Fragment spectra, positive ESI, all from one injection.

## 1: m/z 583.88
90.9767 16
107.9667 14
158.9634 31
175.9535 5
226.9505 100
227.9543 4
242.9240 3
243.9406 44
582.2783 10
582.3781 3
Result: Likely inorganic or metal-containing ion. (p = 0.80). Eluted at 20.9 min.

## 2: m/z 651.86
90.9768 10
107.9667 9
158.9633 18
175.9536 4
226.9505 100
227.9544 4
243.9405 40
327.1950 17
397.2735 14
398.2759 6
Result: Likely inorganic or metal-containing ion. (p = 0.80). Eluted at 20.9 min.

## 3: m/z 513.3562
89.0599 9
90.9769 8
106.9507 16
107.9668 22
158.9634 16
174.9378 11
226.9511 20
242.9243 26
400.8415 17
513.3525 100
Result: Low-mass fragments fit 89.0599 C4H9O2+. Formula: undetermined. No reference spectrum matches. Eluted at 20.9 min.

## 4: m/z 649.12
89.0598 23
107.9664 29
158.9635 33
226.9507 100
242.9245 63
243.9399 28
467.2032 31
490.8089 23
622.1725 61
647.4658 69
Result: Low-mass fragments fit 89.0598 C4H9O2+. Formula: undetermined. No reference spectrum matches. Eluted at 21.0 min.

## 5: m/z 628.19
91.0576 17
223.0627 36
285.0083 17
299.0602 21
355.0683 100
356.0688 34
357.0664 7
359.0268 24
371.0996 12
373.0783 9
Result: Likely siloxane background ion. (p = 0.95). Eluted at 21.0 min.

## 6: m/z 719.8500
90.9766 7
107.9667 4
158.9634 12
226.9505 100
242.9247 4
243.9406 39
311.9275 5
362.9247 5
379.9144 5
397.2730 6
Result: Likely salt cluster ion: C9H9NO21Na11+. (p = 0.83). Eluted at 21.1 min.

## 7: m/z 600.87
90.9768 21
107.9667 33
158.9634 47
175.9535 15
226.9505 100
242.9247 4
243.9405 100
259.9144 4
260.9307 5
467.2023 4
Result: Likely inorganic or metal-containing ion. (p = 0.80). Eluted at 21.1 min.

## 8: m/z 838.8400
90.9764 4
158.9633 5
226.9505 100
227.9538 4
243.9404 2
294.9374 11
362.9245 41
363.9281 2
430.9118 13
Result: Likely salt cluster ion: C12H8O20F6Na11+. (p = 0.89). Eluted at 21.2 min.

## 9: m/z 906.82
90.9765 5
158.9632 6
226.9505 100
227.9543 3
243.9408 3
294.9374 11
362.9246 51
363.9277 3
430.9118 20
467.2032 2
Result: Likely salt cluster ion: C13H13O26Na14+. (p = 0.90). Eluted at 21.2 min.

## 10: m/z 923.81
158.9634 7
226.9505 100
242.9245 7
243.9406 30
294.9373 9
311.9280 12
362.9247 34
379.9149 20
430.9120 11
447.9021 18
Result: Likely salt cluster ion: C13H16NO24Na12K2+. (p = 0.76). Eluted at 21.2 min.

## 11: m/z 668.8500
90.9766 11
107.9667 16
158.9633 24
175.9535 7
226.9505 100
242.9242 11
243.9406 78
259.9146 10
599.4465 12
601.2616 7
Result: Likely inorganic or metal-containing ion. (p = 0.80). Eluted at 21.2 min.

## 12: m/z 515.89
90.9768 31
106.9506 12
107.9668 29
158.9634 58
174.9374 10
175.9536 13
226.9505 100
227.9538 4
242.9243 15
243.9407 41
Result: Likely inorganic or metal-containing ion. (p = 0.80). Eluted at 21.2 min.

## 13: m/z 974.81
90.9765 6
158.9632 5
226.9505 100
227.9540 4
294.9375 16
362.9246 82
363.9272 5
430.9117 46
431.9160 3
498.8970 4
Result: Likely salt cluster ion: C14H14O28Na15+. (p = 0.65). Eluted at 21.2 min.

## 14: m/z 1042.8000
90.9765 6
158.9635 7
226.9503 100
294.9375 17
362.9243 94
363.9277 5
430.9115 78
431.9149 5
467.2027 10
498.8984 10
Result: Likely salt cluster ion: C15H13O28F3Na15+. (p = 0.95). Eluted at 21.2 min.

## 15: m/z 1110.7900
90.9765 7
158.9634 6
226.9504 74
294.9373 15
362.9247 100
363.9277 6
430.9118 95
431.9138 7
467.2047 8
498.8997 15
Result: Likely salt cluster ion: C16H12O28F6Na15+. (p = 0.89). Eluted at 21.2 min.

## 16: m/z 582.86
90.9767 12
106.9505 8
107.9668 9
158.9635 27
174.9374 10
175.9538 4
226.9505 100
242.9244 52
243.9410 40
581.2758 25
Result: Likely inorganic or metal-containing ion. (p = 0.80). Eluted at 21.3 min.

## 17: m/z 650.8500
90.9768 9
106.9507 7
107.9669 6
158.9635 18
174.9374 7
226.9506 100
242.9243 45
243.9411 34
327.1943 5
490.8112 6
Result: Likely inorganic or metal-containing ion. (p = 0.80). Eluted at 21.3 min.

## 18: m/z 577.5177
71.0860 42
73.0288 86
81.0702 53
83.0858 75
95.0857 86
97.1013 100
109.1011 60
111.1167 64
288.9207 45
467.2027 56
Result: Low-mass fragments fit 111.1167 C8H15+, 109.1011 C8H13+, 97.1013 C7H13+, 95.0857 C7H11+, 83.0858 C6H11+, 81.0702 C6H9+, 73.0288 C3H5O2+, 71.0860 C5H11+. Formula: undetermined. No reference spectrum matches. Eluted at 21.3 min.

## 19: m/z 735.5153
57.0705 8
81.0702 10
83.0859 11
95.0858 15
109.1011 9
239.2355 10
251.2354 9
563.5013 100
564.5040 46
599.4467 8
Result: Low-mass fragments fit 109.1011 C8H13+, 95.0858 C7H11+, 83.0859 C6H11+, 81.0702 C6H9+, 57.0705 C4H9+. Formula: undetermined. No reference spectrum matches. Eluted at 21.4 min.

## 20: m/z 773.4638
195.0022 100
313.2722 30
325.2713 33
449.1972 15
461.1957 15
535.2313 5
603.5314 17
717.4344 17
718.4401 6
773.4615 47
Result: Formula: undetermined. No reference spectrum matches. Eluted at 21.4 min.

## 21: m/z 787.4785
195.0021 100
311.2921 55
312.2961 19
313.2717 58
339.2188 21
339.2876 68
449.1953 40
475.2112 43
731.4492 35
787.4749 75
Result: Formula: undetermined. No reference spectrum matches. Eluted at 21.4 min.

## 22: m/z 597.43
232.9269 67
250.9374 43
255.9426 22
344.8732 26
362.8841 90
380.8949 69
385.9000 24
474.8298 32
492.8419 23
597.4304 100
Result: Formula: undetermined. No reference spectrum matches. Eluted at 21.4 min.

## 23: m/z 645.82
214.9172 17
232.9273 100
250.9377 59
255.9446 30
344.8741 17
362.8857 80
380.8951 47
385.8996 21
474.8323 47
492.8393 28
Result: Likely inorganic or metal-containing ion. (p = 0.80). Eluted at 21.4 min.

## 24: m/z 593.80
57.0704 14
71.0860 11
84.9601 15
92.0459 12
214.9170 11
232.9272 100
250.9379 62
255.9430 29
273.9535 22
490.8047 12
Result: Likely inorganic or metal-containing ion. (p = 0.80). Eluted at 21.5 min.

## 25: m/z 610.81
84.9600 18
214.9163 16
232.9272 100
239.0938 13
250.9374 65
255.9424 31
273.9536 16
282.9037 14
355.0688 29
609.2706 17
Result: Likely inorganic or metal-containing ion. (p = 0.80). Eluted at 21.5 min.

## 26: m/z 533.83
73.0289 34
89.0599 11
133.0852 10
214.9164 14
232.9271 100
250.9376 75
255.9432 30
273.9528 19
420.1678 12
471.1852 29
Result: Likely inorganic or metal-containing ion. (p = 0.80). Eluted at 21.5 min.

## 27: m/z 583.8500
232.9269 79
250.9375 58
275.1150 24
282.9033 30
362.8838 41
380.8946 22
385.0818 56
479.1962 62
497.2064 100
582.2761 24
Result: Likely inorganic or metal-containing ion. (p = 0.80). Eluted at 21.5 min.

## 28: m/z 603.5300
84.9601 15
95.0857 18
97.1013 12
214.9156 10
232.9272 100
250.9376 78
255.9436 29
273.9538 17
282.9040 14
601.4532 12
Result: Likely inorganic or metal-containing ion. (p = 0.65). Eluted at 21.5 min.

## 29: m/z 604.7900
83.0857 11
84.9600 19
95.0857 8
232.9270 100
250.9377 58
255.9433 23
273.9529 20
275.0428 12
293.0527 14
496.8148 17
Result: Low-mass fragments fit 95.0857 C7H11+, 83.0857 C6H11+. Formula: undetermined. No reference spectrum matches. Eluted at 21.5 min.

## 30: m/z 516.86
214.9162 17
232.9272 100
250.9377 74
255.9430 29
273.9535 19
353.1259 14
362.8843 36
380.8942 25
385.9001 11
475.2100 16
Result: Likely inorganic or metal-containing ion. (p = 0.80). Eluted at 21.5 min.

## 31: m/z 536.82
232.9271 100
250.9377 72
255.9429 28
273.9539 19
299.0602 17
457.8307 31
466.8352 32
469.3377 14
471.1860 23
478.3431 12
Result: Likely inorganic or metal-containing ion. (p = 0.80). Eluted at 21.5 min.

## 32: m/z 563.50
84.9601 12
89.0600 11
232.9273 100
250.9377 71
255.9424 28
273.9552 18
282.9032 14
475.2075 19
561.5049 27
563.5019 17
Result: Low-mass fragments fit 89.0600 C4H9O2+. Formula: undetermined. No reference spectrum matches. Eluted at 21.6 min.

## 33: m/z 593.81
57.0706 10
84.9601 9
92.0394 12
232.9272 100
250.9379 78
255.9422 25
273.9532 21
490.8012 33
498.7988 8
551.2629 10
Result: Likely inorganic or metal-containing ion. (p = 0.80). Eluted at 21.6 min.

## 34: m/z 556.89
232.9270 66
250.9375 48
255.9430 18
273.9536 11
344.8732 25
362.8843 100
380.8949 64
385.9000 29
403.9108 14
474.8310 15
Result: Likely inorganic or metal-containing ion. (p = 0.80). Eluted at 21.6 min.

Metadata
Sample origin: Nostoc punctiforme
Instrument: Q Exactive
Preparation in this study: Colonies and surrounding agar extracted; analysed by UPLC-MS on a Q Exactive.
Sample metadata: strain: ATCC 29133 (PCC 73102); extract: colony and surrounding agar; genotype: pks2 knockout
Project: Nostoc punctiforme ATCC 29133
Accession: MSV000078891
